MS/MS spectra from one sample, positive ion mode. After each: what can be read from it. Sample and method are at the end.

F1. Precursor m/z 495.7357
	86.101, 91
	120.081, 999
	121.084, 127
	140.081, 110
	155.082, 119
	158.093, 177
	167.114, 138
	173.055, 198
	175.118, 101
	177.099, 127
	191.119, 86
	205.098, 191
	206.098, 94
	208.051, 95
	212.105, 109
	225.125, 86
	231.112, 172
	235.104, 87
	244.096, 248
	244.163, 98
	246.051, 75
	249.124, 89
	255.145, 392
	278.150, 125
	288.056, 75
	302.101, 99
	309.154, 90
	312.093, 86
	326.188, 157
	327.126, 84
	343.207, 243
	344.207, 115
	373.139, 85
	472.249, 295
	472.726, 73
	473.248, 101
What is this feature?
Fragments with one fitting formula: 158.093 C6H12N3O2+, 155.082 C7H11N2O2+, 120.081 C8H10N+. Often a marker: 120.081 (phenylalanine immonium); isomers are possible. Eluted at 2.5 min.

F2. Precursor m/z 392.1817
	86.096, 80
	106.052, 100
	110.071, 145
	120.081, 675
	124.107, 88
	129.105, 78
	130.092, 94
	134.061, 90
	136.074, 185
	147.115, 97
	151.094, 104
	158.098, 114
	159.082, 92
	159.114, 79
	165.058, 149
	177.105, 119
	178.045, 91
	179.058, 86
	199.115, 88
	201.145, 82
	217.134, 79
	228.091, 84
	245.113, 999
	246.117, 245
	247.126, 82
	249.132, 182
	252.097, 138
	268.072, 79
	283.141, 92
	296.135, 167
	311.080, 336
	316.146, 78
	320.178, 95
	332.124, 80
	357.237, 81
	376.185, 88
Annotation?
Best ion formula, uncertain: C19H26N3O6+. Possibly formed in the source. Eluted at 2.6 min.
Fragment ions: 86.096: C5H12N+; 106.052: C6H6N2+•; 110.071: C5H8N3+; 120.081: C8H10N+; 134.061: C8H8NO+; 159.114: C7H15N2O2+; 165.058: C12H7N+•; 217.134: C13H17N2O+ (C6H9NO5 lost); 245.113: C10H17N2O5+ (C9H9NO lost); 332.124: C16H18N3O5+ (C3H8O lost)

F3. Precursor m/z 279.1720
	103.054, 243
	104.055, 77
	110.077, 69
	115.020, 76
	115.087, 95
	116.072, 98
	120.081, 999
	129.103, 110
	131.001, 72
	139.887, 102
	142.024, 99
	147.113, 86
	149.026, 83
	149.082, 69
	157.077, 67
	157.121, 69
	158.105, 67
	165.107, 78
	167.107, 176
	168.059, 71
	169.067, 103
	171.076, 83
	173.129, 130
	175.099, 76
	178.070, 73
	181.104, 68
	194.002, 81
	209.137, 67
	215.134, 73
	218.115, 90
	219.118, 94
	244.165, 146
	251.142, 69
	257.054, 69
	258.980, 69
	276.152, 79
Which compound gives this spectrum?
Fragments with one fitting formula: 147.113 C6H15N2O2+, 129.103 C6H13N2O+, 120.081 C8H10N+, 115.087 C5H11N2O+, 103.054 C8H7+. Often a marker: 120.081 (phenylalanine immonium); isomers are possible. Eluted at 2.7 min.

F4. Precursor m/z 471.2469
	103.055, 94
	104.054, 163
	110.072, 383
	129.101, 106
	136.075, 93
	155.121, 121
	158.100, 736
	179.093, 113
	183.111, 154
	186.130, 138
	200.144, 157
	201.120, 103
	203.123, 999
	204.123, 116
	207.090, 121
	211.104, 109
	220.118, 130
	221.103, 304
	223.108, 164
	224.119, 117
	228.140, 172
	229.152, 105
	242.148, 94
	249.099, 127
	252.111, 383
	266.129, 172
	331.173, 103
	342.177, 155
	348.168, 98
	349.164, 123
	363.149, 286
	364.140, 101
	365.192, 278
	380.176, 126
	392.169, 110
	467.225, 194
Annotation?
Fragments with one fitting formula: 110.072 C5H8N3+, 103.055 C8H7+. Often a marker: 110.072 (histidine immonium); isomers are possible. Eluted at 2.7 min.

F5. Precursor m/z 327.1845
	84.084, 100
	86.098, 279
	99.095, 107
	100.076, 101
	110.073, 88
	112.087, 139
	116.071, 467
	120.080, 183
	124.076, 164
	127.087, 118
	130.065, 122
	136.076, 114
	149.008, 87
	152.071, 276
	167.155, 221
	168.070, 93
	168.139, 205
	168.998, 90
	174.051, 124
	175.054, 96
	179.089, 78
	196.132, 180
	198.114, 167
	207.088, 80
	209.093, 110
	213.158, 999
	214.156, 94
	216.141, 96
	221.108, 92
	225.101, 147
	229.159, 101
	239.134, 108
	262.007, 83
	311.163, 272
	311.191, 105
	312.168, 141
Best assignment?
Fragments with one fitting formula: 168.139 C10H18NO+, 167.155 C10H19N2+, 152.071 C8H10NO2+, 136.076 C8H10NO+, 130.065 C9H8N+, 127.087 C6H11N2O+, 124.076 C7H10NO+, 120.080 C8H10N+, 116.071 C5H10NO2+, 100.076 C5H10NO+. Often a marker: 120.080 (phenylalanine immonium); isomers are possible. Eluted at 2.7 min.

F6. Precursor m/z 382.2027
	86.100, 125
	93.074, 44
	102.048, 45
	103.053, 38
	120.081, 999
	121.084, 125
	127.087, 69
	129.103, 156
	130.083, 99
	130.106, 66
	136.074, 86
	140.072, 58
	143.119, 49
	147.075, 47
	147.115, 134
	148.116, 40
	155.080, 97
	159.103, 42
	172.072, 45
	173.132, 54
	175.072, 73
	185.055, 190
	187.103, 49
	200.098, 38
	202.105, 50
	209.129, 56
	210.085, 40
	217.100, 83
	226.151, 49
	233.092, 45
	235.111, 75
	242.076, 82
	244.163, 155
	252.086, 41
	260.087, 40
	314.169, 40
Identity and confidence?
Fragments with one fitting formula: 129.103 C6H13N2O+, 127.087 C6H11N2O+, 120.081 C8H10N+. Often a marker: 120.081 (phenylalanine immonium); isomers are possible. Eluted at 2.7 min.

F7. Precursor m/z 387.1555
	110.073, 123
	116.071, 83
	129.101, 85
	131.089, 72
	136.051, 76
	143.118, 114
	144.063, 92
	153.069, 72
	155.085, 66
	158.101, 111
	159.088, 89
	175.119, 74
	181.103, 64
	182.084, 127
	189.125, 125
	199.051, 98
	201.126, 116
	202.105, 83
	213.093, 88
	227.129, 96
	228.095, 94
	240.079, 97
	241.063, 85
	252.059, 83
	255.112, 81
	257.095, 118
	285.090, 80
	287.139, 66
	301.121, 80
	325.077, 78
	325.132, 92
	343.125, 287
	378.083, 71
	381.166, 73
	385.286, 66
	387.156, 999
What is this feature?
Fragments with one fitting formula: 143.118 C7H15N2O+, 116.071 C5H10NO2+. Eluted at 2.7 min.

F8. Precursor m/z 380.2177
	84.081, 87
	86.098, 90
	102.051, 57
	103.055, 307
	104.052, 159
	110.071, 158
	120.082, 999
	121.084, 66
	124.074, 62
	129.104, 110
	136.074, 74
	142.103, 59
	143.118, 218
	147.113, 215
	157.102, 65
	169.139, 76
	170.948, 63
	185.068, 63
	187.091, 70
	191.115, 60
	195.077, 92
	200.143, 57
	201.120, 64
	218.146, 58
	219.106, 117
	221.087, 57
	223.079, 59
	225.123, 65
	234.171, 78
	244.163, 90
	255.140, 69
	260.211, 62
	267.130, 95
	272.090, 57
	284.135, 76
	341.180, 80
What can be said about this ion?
Best ion formula, uncertain: C19H30N3O5+. Eluted at 2.7 min.

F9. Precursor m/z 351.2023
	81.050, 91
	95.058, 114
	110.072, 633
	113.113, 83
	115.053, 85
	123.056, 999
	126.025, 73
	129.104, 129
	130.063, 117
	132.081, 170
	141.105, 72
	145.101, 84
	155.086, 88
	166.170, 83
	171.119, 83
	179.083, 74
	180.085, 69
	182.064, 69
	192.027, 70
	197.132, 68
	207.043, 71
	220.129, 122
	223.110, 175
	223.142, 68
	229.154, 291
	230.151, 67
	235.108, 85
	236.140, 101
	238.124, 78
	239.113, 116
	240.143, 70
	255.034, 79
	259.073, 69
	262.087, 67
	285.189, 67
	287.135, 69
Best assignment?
Fragments with one fitting formula: 145.101 C11H13+, 132.081 C9H10N+, 123.056 C6H7N2O+. Candidate ion formulas, none certain: C17H27N4O4+ (69% of fragment height). Eluted at 2.8 min.

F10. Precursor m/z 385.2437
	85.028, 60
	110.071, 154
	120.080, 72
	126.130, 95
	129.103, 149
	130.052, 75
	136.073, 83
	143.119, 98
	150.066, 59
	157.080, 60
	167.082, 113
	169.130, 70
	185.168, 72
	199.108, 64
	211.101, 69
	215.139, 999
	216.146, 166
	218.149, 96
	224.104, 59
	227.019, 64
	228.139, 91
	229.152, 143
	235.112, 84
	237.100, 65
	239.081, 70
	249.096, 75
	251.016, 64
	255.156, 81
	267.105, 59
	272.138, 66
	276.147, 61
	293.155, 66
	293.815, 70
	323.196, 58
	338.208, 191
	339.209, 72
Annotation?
Best ion formula, uncertain: C18H33N4O5+. Eluted at 2.9 min.
Fragment ions: 85.028: C4H5O2+; 110.071: C5H8N3+; 129.103: C6H13N2O+; 143.119: C7H15N2O+; 150.066: C7H8N3O+; 167.082: C8H11N2O2+; 199.108: C9H15N2O3+ (C9H18N2O2 lost); 215.139: C10H19N2O3+ (C8H14N2O2 lost); 228.139: C15H18NO+ (C3H15N3O4 lost); 323.196: C17H27N2O4+ (CH6N2O lost); 338.208: C17H28N3O4+ (CH5NO lost)

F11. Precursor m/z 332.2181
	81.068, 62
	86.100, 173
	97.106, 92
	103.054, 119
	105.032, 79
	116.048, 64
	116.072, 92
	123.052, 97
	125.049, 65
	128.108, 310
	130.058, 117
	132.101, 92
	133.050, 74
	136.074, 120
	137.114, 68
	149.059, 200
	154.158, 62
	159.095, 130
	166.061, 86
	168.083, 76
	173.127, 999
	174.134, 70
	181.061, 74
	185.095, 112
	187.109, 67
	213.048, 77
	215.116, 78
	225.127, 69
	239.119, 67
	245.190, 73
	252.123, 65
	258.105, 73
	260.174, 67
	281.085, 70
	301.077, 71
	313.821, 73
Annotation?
Best ion formula, uncertain: C15H30N3O5+. This scan alone may not settle the call. Eluted at 2.9 min.

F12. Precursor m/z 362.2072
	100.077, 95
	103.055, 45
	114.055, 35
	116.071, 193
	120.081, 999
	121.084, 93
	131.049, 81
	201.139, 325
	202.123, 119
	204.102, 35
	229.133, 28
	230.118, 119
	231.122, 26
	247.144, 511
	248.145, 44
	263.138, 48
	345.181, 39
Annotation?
Tentatively Val-Phe-Pro, CC(C)C(N)C(=O)NC(Cc1ccccc1)C(=O)N1CCCC1C(=O)O or a related isomer (C19H27N3O4, [M+H]+). Class: Carboxylic acids and derivatives. Eluted at 2.9 min.
Possible structures for C19H27N3O4 [M+H]+ (probability): Val-Phe-Pro, CC(C)C(N)C(=O)NC(Cc1ccccc1)C(=O)N1CCCC1C(=O)O, p=0.07; Phe-Val-Pro, CC(C)C(NC(=O)C(N)Cc1ccccc1)C(=O)N1CCCC1C(=O)O, p=0.05; something else, p=0.88
Fragment ions: 103.055: C8H7+; 116.071: C5H10NO2+; 120.081: C8H10N+; 131.049: C9H7O+; 201.139: C13H17N2+ (C6H11NO4 lost); 202.123: C13H16NO+ (C6H12N2O3 lost); 230.118: C14H16NO2+ (C5H12N2O2 lost); 247.144: C14H19N2O2+ (C5H9NO2 lost); 263.138: C14H19N2O3+ (C5H9NO lost)

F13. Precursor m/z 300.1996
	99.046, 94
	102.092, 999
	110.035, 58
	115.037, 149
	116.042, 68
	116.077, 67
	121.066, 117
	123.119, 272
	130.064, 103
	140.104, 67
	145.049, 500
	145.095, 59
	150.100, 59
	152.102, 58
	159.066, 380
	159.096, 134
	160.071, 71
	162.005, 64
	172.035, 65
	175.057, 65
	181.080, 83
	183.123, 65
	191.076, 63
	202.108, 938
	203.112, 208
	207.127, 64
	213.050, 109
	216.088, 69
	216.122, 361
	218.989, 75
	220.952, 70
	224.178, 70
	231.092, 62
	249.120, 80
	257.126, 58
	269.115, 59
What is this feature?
Not annotated. Eluted at 3.0 min.

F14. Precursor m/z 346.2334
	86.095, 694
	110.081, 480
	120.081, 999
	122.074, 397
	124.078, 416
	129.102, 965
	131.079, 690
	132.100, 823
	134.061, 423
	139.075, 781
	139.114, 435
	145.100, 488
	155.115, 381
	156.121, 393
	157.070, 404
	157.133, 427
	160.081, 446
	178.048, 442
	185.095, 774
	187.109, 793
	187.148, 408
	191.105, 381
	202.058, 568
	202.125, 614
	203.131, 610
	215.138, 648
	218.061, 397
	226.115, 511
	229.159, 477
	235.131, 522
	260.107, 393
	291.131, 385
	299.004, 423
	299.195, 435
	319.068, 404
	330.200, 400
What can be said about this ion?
Best ion formula, uncertain: C16H32N3O5+. Eluted at 3.0 min.

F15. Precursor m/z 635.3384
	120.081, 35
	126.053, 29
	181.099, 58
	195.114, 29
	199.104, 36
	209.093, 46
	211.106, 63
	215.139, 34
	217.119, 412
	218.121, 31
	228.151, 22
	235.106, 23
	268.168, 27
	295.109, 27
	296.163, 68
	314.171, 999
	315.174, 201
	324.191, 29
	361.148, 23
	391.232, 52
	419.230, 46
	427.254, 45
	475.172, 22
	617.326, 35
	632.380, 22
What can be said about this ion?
C30H47N6O9+; most likely C30H46N6O9 as [M+H]+. No structure assigned. Eluted at 3.1 min.
Possible structures for C30H46N6O9 [M+H]+ (probability): CC(C)CC(NC(=O)C1CCCN1C(=O)C1CCC(=O)N1)C(=O)N1CCCC1C(=O)N1CCCC1C(=O)NC(C(=O)O)C(C)O (in silico), p=0.13; CCC(C)C(NC(=O)C1CCCN1C(=O)C1CCC(=O)N1)C(=O)N1CCCC1C(=O)N1CCCC1C(=O)NC(C(=O)O)C(C)O (in silico), p=0.03; something else, p=0.84
Fragment ions: 209.093: C10H13N2O3+; 314.171: C14H24N3O5+; 391.232: C19H35O8+; 419.230: C21H31N4O5+; 427.254: C20H35N4O6+

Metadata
Organism: Mus musculus
Mass spectrometer: impact
Run details: method: C18 RP-UHPLC, Bruker Maxis Impact, positive ESI; extract: methanol-water (1:1); health: healthy; material: caecum tissue
Project: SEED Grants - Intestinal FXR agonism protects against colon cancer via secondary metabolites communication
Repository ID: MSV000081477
